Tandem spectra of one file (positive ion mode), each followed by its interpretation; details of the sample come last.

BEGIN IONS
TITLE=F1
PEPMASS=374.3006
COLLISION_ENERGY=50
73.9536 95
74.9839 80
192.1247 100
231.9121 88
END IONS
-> Tentative composition C19H40N3O4+. A better scan would help confirm this. Some main peaks are unassigned, so the spectrum may be mixed. RT 675 s.

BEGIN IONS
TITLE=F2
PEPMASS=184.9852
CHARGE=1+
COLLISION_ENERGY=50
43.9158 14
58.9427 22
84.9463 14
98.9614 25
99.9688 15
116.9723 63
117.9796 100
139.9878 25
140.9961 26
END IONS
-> Reads as inorganic or metal-containing ion. RT 676 s.

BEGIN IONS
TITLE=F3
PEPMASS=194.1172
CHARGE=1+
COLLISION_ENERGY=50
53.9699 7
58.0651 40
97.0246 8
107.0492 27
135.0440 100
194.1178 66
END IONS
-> Precursor loses C3H9N to 135.0440. Low-mass fragments fit 107.0492 C7H7O+, 58.0651 C3H8N+. RT 676 s.

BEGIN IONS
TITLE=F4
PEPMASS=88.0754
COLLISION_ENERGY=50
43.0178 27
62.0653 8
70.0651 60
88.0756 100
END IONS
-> C4H10NO+; most likely C4H9NO as [M+H]+. No structure assigned. RT 676 s.
Peak assignments: m/z 43.0178 C2H3O+ loss of C2H7N | m/z 70.0651 C4H8N+ loss of H2O | m/z 88.0756 C4H10NO+ (precursor)
Possible structures for C4H9NO [M+H]+ (probability): 2-(1-Aziridinyl)ethanol, OCCN1CC1 0.13 | 3-aminobut-3-en-2-ol, C=C(N)C(C)O 0.04 | something else 0.83

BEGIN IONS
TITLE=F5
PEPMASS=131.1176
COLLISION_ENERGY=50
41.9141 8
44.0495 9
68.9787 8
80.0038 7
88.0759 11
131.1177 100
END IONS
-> C6H15N2O+; most likely C6H14N2O as [M+H]+. No structure assigned. RT 676 s.

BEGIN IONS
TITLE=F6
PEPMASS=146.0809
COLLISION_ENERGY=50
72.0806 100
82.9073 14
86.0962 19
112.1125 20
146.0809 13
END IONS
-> C6H12NO3+; most likely C6H11NO3 as [M+H]+. No structure assigned. Class: Carboxylic acids and derivatives. The spectrum may be mixed. RT 676 s.
Peak assignments: m/z 72.0806 C4H10N+ loss of C2H2O3 | m/z 146.0809 C6H12NO3+ (precursor)

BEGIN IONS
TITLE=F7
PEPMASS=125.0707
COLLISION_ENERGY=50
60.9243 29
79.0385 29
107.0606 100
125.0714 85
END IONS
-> C6H9N2O+; most likely C6H8N2O as [M+H]+. No structure assigned. RT 676 s.
Peak assignments: m/z 107.0606 C6H7N2+ loss of H2O | m/z 125.0714 C6H9N2O+ (precursor)
Possible structures for C6H8N2O [M+H]+ (probability): 4-aminopyridine-3-methanol, Nc1ccncc1CO 0.10 | (2-amino-3-pyridinyl)methanol, Nc1ncccc1CO 0.05 | (3-methylidenepiperazin-2-ylidene)methanone, C=C1NCCNC1=C=O 0.04 | something else 0.81

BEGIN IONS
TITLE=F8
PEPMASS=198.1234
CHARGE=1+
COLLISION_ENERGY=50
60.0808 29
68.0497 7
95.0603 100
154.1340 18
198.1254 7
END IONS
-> Likely Hercynine, C[N+](C)(C)C(Cc1cnc[nH]1)C(=O)[O-] (C9H15N3O2, [M+H]+). Class: Carboxylic acids and derivatives. RT 676 s.
Peak assignments: m/z 60.0808 C3H10N+ protonated trimethylamine | m/z 68.0497 C4H6N+ | m/z 95.0603 C5H7N2+ | m/z 154.1340 C8H16N3+ loss of CO2 | m/z 198.1254 C9H16N3O2+ (precursor)
Possible structures for C9H15N3O2 [M+H]+ (probability): Hercynine, C[N+](C)(C)C(Cc1cnc[nH]1)C(=O)[O-] 0.71 | something else 0.29

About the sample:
Organism: Homo sapiens (uninfected)
Instrument: Thermo Orbitrap Exploris 240
This injection: health: uninfected; material: red blood cells; time: 12 h; treatment: vehicle (DMSO); chromatography: HILIC; Atlantis Premier BEH Z-HILIC (100 x 2.1mm, 1.7um)
Project: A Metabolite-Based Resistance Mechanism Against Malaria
